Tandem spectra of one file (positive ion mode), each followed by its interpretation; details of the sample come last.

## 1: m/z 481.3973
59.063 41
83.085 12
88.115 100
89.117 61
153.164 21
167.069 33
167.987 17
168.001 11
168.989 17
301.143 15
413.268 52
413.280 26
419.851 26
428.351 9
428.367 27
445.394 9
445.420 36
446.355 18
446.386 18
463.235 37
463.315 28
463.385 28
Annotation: Mass differences fit H2O to 463.385, HCl to 445.420. Low-mass fragments fit 153.164 C11H21+, 83.085 C6H11+. tR 3.7 min.

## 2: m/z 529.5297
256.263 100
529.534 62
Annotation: Candidate ion formulas, none certain: C32H69N2O3+ 0.68. The first would be C32H68N2O3 as [M+H]+. tR 3.5 min.

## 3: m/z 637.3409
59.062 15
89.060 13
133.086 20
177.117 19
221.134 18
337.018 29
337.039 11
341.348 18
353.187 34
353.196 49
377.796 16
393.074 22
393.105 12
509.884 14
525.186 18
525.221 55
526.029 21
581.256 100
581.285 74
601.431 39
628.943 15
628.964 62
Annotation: Low-mass fragments fit 133.086 C6H13O3+, 89.060 C4H9O2+. tR 3.5 min.

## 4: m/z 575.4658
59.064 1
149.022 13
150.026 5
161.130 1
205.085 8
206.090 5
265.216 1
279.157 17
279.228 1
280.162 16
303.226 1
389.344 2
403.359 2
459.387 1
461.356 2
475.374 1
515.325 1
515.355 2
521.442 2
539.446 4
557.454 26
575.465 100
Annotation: Candidate ion formulas, none certain: C31H63N2O7+ 0.14. Mass differences fit H2O to 557.454, 2 H2O to 539.446. tR 3.1 min.

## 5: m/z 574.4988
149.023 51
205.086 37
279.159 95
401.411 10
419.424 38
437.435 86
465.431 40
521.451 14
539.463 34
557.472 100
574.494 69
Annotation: Mass differences fit NH3 to 557.472, H2O + NH3 to 539.463. tR 4.2 min.

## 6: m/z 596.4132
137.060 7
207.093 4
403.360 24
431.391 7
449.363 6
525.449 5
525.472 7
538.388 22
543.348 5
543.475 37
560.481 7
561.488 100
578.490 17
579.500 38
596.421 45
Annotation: Best ion formula, uncertain: C33H58NO8+. Much of the strong signal is not assigned to this ion. tR 2.9 min.

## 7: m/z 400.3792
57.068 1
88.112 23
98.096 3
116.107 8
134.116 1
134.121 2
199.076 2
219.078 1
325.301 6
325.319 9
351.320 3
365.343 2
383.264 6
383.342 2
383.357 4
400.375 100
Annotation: Low-mass fragments fit 98.096 C6H12N+, 88.112 C5H14N+. tR 4.4 min.

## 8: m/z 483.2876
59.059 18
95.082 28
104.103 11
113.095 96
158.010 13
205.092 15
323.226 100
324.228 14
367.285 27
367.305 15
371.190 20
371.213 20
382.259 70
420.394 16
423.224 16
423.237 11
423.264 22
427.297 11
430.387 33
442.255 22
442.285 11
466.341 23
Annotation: Low-mass fragments fit 59.059 C2H7N2+. tR 3.2 min.

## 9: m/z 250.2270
123.076 3
124.086 32 C6H10N3+
166.134 45 C9H16N3+ loss of C6H12
167.153 6
208.107 2
208.182 51 C12H22N3+ loss of C3H6
250.227 100 precursor
Annotation: Best ion formula, uncertain: C15H28N3+. This scan alone may not settle the call. (p = 0.72). tR 3.0 min.

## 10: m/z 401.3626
67.056 7
81.070 4 C6H9+
88.112 5
109.101 56 C8H13+
127.113 14
219.084 6
239.235 8
341.087 12
365.339 48
383.351 100 C24H47O3+ loss of H2O
Annotation: Best ion formula, uncertain: C24H49O4+. Another ion of the same compound would help confirm this. (p = 0.64). tR 3.6 min.

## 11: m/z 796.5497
184.073 4 C5H15NO4P+
613.476 11
737.471 14 C41H70O9P+ loss of C3H9N
778.537 14 C44H77NO8P+ loss of H2O
796.545 100 precursor
Annotation: Best ion formula, uncertain: C44H79NO9P+. (p = 0.58). tR 4.4 min.

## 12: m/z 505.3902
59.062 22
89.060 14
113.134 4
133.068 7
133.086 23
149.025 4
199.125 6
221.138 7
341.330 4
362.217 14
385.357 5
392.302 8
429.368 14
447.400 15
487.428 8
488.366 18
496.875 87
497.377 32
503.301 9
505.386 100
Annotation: Mass differences fit NH3 to 488.366. Low-mass fragments fit 89.060 C4H9O2+. tR 3.7 min.

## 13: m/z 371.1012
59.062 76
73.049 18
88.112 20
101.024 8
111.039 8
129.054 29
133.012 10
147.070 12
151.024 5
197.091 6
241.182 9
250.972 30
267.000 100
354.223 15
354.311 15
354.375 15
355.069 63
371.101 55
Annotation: Reads as siloxane background ion. (p = 0.95). tR 3.0 min.

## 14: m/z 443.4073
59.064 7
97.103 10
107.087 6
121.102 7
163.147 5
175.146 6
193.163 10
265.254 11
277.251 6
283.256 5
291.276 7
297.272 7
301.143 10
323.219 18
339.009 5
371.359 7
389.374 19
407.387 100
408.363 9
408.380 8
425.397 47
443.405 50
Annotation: Candidate ion formulas, none certain: C27H55O4+ 0.69. The first would be C27H54O4 as [M+H]+. If C27H55O4+: fragment formulas: 425.397 C27H53O3+, 407.387 C27H51O2+, 121.102 C9H13+. Mass differences fit H2O to 425.397, 2 H2O to 407.387. tR 3.0 min.

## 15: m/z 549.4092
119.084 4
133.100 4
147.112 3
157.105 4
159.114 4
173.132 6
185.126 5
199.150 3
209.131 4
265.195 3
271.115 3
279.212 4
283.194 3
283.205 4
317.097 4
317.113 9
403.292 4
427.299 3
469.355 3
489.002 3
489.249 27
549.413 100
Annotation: Low-mass fragments fit 147.112 C6H15N2O2+, 133.100 C10H13+. tR 4.6 min.

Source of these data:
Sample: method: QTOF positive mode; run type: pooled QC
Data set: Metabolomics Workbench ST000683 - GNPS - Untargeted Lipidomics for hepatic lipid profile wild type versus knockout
Tags: Metabolomics Workbench, ST000683, MS analysis
MassIVE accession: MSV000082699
